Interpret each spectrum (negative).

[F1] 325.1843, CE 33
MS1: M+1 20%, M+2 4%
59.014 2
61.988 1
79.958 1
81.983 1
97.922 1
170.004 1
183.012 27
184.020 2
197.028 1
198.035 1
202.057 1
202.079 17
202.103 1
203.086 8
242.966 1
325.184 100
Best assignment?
[M-H]- of C18H30O3S; a weak lead is 4-dodecan-3-ylbenzenesulfonic acid, CCCCCCCCCC(CC)c1ccc(S(=O)(=O)O)cc1 or something close to it. Elutes at 2.2 min.
Chance of each structure for C18H30O3S [M-H]-: 4-dodecan-3-ylbenzenesulfonic acid, CCCCCCCCCC(CC)c1ccc(S(=O)(=O)O)cc1: 7%; Dodecylbenzenesulfonic acid, CCCCCCCCCCCCc1ccc(S(=O)(=O)O)cc1: 7%; 2-dodecylbenzenesulfonic acid, CCCCCCCCCCCCc1ccccc1S(=O)(=O)O: 7%; 4-dodecan-4-ylbenzenesulfonic acid, CCCCCCCCC(CCC)c1ccc(S(=O)(=O)O)cc1: 4%; 4-dodecan-6-ylbenzenesulfonic acid, CCCCCCC(CCCCC)c1ccc(S(=O)(=O)O)cc1: 4%; other: 71%

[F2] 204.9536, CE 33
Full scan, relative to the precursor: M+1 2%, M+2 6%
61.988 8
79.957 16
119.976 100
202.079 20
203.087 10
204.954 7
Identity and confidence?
Reads as inorganic or metal-containing ion. Elutes at 2.2 min.

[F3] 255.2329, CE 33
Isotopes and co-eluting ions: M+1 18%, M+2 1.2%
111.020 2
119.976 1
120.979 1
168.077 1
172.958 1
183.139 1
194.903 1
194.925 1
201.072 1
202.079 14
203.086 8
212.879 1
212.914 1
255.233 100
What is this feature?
C16H31O2-; most likely C16H32O2 as [M-H]-. No structure assigned. Elutes at 2.2 min.

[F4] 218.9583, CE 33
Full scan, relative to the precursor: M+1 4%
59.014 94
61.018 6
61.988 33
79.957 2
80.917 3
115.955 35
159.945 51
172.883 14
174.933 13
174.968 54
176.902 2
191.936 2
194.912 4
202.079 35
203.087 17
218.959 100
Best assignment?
Precursor loses CO2 to 174.968. Formula: undetermined. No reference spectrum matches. Elutes at 2.3 min.

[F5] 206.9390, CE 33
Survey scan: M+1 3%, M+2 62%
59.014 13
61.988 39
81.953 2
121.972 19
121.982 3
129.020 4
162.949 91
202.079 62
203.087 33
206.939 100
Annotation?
Precursor loses CO2 to 162.949. Formula: undetermined. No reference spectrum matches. Elutes at 2.2 min.

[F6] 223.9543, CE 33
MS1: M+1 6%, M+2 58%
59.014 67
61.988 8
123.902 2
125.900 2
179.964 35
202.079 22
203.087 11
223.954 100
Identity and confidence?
Precursor loses CO2 to 179.964. Formula: undetermined. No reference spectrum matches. Elutes at 2.2 min.

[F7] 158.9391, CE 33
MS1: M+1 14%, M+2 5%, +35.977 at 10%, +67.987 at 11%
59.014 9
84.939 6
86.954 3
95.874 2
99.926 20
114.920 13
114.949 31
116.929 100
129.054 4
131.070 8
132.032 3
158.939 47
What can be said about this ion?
Reads as inorganic or metal-containing ion. Elutes at 2.2 min.

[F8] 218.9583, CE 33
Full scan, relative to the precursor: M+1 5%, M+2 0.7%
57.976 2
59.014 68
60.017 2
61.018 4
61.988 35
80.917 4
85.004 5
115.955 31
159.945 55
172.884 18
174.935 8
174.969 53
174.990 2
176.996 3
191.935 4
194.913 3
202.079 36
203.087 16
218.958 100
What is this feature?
Precursor loses CO2 to 174.969. Formula: undetermined. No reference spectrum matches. Elutes at 2.2 min.

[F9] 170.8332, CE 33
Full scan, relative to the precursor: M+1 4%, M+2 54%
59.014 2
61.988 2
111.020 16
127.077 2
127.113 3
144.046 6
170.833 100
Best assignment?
Formula: undetermined. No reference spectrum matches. Elutes at 2.2 min.

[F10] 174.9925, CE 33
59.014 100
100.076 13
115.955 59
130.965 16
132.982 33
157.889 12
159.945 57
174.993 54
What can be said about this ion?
Reads as inorganic or metal-containing ion. The spectrum may be mixed. Elutes at 2.3 min.

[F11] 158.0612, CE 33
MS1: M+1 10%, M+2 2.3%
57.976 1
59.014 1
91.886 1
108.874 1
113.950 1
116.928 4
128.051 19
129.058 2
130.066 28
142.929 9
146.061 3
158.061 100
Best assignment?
Precursor loses CO to 130.066, CH2O to 128.051. [M-H]- of C10H9NO; a weak lead is Indole-3-acetaldehyde, O=CCc1c[nH]c2ccccc12 or something close to it. Elutes at 2.2 min.
Chance of each structure for C10H9NO [M-H]-: Indole-3-acetaldehyde, O=CCc1c[nH]c2ccccc12: 46%; other: 54%

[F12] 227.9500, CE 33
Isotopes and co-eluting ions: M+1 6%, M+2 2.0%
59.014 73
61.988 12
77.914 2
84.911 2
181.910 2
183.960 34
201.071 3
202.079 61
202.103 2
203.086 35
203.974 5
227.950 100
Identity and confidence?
Precursor loses CO2 to 183.960. Formula: undetermined. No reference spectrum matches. Elutes at 2.1 min.

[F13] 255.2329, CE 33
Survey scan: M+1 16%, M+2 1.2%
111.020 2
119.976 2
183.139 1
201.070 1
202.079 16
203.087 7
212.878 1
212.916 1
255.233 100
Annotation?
C16H31O2-; most likely C16H32O2 as [M-H]-. No structure assigned. Elutes at 2.2 min.

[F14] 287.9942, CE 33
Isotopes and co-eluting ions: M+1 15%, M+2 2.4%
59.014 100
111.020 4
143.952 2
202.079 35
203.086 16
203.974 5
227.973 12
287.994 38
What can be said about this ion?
Precursor loses C2H4O2 to 227.973. Small ions: 59.014 C2H3O2-. Formula: undetermined. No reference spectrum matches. Elutes at 2.1 min.

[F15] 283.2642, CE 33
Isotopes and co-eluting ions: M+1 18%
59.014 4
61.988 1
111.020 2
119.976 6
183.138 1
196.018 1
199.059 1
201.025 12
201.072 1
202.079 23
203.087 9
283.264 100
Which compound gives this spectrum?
C18H35O2-; most likely C18H36O2 as [M-H]-. No structure assigned. Elutes at 2.2 min.

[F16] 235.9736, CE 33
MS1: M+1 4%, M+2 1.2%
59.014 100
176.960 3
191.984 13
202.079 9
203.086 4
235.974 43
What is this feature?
Precursor loses CO2 to 191.984. Formula: undetermined. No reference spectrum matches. Elutes at 2.1 min.

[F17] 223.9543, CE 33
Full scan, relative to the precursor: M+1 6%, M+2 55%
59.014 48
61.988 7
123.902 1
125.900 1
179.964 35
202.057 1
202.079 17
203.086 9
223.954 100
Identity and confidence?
Precursor loses CO2 to 179.964. Formula: undetermined. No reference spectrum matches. Elutes at 2.3 min.

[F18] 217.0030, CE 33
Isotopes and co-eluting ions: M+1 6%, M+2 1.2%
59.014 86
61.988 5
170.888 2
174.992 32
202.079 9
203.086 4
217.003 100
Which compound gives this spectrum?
Precursor loses C2H2O to 174.992. Small ions: 59.014 C2H3O2-. Formula: undetermined. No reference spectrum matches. Elutes at 2.2 min.

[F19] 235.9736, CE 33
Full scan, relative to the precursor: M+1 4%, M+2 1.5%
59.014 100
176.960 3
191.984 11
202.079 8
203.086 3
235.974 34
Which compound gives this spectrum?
Precursor loses CO2 to 191.984. Formula: undetermined. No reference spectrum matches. Elutes at 2.2 min.

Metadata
Mass spectrometer: Thermo Orbitrap Exploris 120
This injection: run type: pooled QC; material: Colon; chromatography: HILIC; ACQUITY UPLC BEH Amide (150 x 2.1 mm, 1.7 μm)
Project: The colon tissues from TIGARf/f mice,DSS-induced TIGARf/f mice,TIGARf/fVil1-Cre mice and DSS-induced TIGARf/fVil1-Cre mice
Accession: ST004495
